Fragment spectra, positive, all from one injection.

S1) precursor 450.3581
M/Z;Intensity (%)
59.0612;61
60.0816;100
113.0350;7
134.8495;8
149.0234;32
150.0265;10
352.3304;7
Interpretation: Fragments with one fitting formula: 149.0234 C8H5O3+, 113.0350 C4H5N2O2+. Often a marker: 149.0234 (phthalate); isomers are possible. Formula: undetermined. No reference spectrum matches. RT = 1350 s

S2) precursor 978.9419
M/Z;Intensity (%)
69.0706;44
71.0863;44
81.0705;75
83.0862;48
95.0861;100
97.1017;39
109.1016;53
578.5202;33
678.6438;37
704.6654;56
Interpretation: Ion formula probably C62H124NO6+. Class: Glycerolipids. RT = 1202 s.
Fragment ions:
678.6438: C43H84NO4+
109.1016: C8H13+
97.1017: C7H13+
95.0861: C7H11+
83.0862: C6H11+
81.0705: C6H9+
71.0863: C5H11+
69.0706: C5H9+

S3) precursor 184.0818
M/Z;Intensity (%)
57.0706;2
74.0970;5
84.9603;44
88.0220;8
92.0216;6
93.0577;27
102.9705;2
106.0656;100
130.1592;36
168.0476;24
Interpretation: Formula: undetermined. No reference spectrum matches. RT = 1323 s

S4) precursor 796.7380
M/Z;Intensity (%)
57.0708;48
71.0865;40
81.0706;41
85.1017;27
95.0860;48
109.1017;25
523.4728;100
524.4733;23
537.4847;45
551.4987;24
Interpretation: Ion formula probably C49H98NO6+. RT = 1264 s.
Fragment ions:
523.4728: C33H63O4+
109.1017: C8H13+
95.0860: C7H11+
85.1017: C6H13+
81.0706: C6H9+
71.0865: C5H11+
57.0708: C4H9+

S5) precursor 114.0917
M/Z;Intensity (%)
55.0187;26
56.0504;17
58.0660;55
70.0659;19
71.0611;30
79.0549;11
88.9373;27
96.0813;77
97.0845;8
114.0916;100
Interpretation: Ion C6H12NO+, likely [M+H]+ of C6H11NO; structure open. RT = 1240 s.
Fragment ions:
114.0916: precursor
96.0813: C6H10N+ loss of H2O
79.0549: C6H7+ loss of H2O + NH3
70.0659: C4H8N+ loss of C2H4O
58.0660: C3H8N+ loss of C3H4O
56.0504: C3H6N+ loss of C3H6O
55.0187: C3H3O+ loss of C3H9N

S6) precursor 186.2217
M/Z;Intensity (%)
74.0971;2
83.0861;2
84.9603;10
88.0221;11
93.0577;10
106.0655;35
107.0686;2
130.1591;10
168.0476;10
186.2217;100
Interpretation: Ion formula probably C12H28N+. The call may need more than this one scan. RT = 1465 s

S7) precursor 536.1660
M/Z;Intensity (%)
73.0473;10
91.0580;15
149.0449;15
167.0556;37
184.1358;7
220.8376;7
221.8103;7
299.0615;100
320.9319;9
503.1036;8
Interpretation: Reads as siloxane background ion. RT = 1449 s

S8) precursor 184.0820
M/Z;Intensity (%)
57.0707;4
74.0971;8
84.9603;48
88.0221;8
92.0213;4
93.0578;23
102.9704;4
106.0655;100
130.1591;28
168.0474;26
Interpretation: Formula: undetermined. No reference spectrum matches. RT = 1355 s

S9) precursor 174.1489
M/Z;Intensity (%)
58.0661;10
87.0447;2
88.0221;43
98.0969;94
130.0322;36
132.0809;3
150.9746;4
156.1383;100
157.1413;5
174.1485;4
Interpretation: Composition C9H20NO2+; not identified further. RT = 1442 s.
Ranked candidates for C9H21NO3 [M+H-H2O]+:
Triisopropanolamine, CC(O)CN(CC(C)O)CC(C)O, p=0.30
other, p=0.70
Fragment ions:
174.1485: precursor
156.1383: C9H18NO+ loss of H2O
98.0969: C6H12N+ loss of C3H8O2
58.0661: C3H8N+

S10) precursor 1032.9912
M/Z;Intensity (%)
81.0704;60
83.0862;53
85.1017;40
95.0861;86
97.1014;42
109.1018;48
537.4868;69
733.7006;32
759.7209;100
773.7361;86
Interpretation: Fragments with one fitting formula: 109.1018 C8H13+, 97.1014 C7H13+, 95.0861 C7H11+, 85.1017 C6H13+, 83.0862 C6H11+, 81.0704 C6H9+. Formula: undetermined. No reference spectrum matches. RT = 1235 s

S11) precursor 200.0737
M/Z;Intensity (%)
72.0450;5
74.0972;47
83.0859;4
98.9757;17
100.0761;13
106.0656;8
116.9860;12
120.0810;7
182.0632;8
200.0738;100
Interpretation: Neutral losses: H2O to 182.0632. Fragments with one fitting formula: 120.0810 C8H10N+, 106.0656 C7H8N+, 100.0761 C5H10NO+, 83.0859 C6H11+, 74.0972 C4H12N+, 72.0450 C3H6NO+. Often a marker: 120.0810 (phenylalanine immonium); isomers are possible. Formula: undetermined. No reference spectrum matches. RT = 1291 s

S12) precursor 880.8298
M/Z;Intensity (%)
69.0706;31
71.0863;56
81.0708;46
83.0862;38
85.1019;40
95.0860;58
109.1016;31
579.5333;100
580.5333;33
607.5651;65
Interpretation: Composition C55H110NO6+; not identified further. RT = 1197 s.
Fragment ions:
580.5333: C36H70NO4+
109.1016: C8H13+
95.0860: C7H11+
85.1019: C6H13+
83.0862: C6H11+
81.0708: C6H9+
71.0863: C5H11+
69.0706: C5H9+

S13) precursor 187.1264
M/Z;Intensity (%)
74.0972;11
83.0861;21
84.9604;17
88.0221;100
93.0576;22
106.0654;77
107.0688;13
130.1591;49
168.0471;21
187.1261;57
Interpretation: Tentatively 3-cyclohexyl-1,1-dimethylthiourea, CN(C)C(=S)NC1CCCCC1 or a related isomer (C9H18N2S, [M+H]+). RT = 1430 s

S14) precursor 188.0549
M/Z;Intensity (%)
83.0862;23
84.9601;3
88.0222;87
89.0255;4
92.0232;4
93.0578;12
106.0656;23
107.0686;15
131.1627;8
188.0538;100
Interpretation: Formula: undetermined. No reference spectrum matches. RT = 1398 s

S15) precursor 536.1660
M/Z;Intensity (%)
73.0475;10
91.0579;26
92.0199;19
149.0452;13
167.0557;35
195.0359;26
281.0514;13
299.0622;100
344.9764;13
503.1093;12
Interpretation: Fragments with one fitting formula: 149.0452 C5H9O5+. Formula: undetermined. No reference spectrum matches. RT = 1245 s

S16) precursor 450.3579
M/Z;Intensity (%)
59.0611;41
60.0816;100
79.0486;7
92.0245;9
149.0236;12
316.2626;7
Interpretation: Fragments with one fitting formula: 149.0236 C8H5O3+, 92.0245 C4H2N3+, 59.0611 C2H7N2+. Formula: undetermined. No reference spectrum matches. RT = 1398 s

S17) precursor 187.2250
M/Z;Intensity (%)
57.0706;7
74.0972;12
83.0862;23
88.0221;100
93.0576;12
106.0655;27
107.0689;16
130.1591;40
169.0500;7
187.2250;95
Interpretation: Formula: undetermined. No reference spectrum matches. RT = 1435 s

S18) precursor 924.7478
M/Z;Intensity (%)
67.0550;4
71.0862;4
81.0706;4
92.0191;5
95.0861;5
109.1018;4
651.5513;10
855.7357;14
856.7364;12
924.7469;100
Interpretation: Fragments with one fitting formula: 109.1018 C8H13+, 95.0861 C7H11+, 81.0706 C6H9+, 71.0862 C5H11+. Formula: undetermined. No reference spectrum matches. RT = 1136 s

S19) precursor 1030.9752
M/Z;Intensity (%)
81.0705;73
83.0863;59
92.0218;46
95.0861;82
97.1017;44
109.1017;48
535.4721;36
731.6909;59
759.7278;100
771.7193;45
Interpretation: Composition C66H128NO6+; not identified further. RT = 1222 s

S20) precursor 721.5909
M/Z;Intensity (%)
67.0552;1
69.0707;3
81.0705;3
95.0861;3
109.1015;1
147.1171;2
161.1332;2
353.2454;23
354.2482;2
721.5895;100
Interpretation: Tentatively the lipid CE 22:5 (C49H78O2, [M+Na]+). RT = 1141 s.
Fragment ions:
721.5895: precursor
353.2454: C22H34NaO2+
161.1332: C12H17+
147.1171: C11H15+
109.1015: C8H13+
95.0861: C7H11+
81.0705: C6H9+
69.0707: C5H9+
67.0552: C5H7+

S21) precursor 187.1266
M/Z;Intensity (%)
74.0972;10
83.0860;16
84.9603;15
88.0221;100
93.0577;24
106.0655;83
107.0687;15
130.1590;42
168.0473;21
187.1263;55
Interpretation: Tentatively 3-cyclohexyl-1,1-dimethylthiourea, CN(C)C(=S)NC1CCCCC1 or a related isomer (C9H18N2S, [M+H]+). RT = 1458 s

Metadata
MS platform: Q-Exactive MS
Study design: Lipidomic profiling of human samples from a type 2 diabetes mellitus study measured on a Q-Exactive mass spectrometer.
Run type: pooled QC
Study: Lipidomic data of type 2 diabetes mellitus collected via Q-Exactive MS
Keywords: metabolomics
Accession: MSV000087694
